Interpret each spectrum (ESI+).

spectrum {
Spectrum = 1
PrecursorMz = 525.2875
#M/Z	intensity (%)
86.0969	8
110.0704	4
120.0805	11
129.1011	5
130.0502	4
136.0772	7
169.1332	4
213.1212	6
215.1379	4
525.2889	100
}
By mass alone: 169.1332 C9H17N2O+, 130.0502 C5H8NO3+, 120.0805 C8H10N+, 86.0969 C5H12N+. No confident formula. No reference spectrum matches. It comes off at 3.8 min.

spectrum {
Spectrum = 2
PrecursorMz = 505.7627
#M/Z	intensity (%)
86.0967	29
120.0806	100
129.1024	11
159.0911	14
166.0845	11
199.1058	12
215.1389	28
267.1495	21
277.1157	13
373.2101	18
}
By mass alone: 159.0911 C10H11N2+, 129.1024 C6H13N2O+, 120.0806 C8H10N+, 86.0967 C5H12N+. No confident formula. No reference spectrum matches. It comes off at 3.9 min.

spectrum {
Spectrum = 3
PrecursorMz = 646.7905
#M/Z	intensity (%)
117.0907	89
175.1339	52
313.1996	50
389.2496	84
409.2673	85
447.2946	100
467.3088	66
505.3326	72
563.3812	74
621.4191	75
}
By mass alone: 117.0907 C6H13O2+. No confident formula. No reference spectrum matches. It comes off at 11.3 min.

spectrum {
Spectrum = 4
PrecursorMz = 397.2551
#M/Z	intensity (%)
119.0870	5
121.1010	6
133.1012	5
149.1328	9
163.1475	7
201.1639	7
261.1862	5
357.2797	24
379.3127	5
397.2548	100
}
By mass alone: 163.1475 C12H19+, 149.1328 C11H17+, 133.1012 C10H13+, 121.1010 C9H13+. No confident formula. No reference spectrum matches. It comes off at 6.4 min.

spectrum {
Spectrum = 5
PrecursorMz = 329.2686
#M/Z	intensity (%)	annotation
81.0706	69	C6H9+
93.0705	50	C7H9+
95.0864	100
107.0859	41	C8H11+
109.1015	98	C8H13+
121.1010	71	C9H13+
135.1164	42	C10H15+
155.1078	38
261.2200	41	C18H29O+
279.2320	55	C18H31O2+
}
Ion formula C19H37O4+; adduct and structure open. It comes off at 6.8 min.

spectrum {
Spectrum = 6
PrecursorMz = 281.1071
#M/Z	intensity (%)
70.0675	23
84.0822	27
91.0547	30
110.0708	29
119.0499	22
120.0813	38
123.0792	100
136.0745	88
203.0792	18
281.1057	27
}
By mass alone: 110.0708 C5H8N3+, 91.0547 C7H7+. No confident formula. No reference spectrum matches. It comes off at 2.9 min.

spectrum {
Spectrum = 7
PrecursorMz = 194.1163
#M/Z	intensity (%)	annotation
91.0534	5	C7H7+
96.0446	8	C5H6NO+
107.0494	52	C7H7O+
135.0429	100	C8H7O2+
136.0475	10
136.0764	13	C8H10NO+
137.0595	8	C8H9O2+
168.9244	6
194.1176	8	C11H16NO2+ (precursor)
}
Tentative composition C11H16NO2+. This scan alone may not settle the call. It comes off at 2.8 min.

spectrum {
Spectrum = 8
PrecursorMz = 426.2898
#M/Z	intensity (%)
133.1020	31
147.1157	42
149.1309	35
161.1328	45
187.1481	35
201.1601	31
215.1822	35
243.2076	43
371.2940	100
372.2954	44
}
By mass alone: 161.1328 C12H17+. No confident formula. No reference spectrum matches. It comes off at 7.3 min.

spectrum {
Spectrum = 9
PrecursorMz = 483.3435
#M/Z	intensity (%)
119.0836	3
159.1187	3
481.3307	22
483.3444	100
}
Tentative composition C29H48NaO4+. This scan alone may not settle the call. It comes off at 6.7 min.

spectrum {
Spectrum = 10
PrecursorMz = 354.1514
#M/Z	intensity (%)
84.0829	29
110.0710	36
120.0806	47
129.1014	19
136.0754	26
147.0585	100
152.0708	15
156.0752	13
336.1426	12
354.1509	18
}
By mass alone: 152.0708 C8H10NO2+, 136.0754 C8H10NO+, 120.0806 C8H10N+, 110.0710 C5H8N3+. No confident formula. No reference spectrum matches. It comes off at 3.0 min.

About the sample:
Organism: Mus musculus
Instrument: maXis
Preparation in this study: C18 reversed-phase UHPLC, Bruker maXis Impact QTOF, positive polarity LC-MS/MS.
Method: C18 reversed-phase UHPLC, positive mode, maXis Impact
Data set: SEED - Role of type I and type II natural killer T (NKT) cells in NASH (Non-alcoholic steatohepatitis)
